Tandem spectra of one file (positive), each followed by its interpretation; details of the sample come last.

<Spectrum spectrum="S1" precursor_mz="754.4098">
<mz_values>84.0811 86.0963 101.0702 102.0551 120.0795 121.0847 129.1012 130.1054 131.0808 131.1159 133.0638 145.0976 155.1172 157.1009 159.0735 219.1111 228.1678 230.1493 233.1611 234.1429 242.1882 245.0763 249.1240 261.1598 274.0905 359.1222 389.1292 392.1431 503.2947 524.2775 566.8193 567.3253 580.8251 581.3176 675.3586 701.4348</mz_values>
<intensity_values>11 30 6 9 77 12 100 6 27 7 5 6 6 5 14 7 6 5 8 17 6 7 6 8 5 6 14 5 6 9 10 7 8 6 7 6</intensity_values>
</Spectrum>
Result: Low-mass fragments fit 157.1009 C12H13+, 155.1172 C8H15N2O+, 131.0808 C5H11N2O2+, 102.0551 C4H8NO2+, 101.0702 C4H9N2O+, 86.0963 C5H12N+, 84.0811 C5H10N+. Commonly read as 86.0963 (leucine or isoleucine immonium), though other structures fit. Observed at 5.6 min.

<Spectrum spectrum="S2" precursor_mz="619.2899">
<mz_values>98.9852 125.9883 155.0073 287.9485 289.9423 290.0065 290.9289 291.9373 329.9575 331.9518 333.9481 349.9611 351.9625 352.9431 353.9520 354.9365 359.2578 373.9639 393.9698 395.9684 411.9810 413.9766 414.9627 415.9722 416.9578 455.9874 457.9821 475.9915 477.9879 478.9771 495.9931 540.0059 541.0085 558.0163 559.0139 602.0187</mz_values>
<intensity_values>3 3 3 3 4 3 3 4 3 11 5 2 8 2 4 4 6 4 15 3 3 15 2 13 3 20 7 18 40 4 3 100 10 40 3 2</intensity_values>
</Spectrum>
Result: Ion formula probably C29H48O12P+. This scan alone may not settle the call. Some main peaks are unassigned, so the spectrum may be mixed. Observed at 6.3 min.

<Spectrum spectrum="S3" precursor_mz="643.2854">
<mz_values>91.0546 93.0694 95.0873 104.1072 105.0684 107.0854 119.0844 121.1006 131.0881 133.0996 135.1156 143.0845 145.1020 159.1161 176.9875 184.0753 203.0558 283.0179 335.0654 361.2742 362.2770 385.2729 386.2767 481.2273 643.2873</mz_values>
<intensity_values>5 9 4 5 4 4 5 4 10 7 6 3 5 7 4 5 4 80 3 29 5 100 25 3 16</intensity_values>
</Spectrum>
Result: Likely the lipid LPI 20:4 (C29H49O12P, [M+Na]+). This scan alone may not settle the call. Confidence 0.82. Observed at 6.5 min.
Assigned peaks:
  91.0546 C7H7+
  93.0694 C7H9+
  107.0854 C8H11+
  119.0844 C9H11+
  133.0996 C10H13+
  135.1156 C10H15+
  159.1161 C12H15+
  283.0179 C6H13NaO9P+
  385.2729 C25H37O3+
  643.2873 C29H49NaO12P+ precursor

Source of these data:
Source given for the study: food metagenome
Mass spectrometer: maXis
This injection: material: food; method: C18 reverse phase, positive ESI, maXis Impact HD; extract: ethanol-water
Study: GFOP - Food - Plate1-26;28
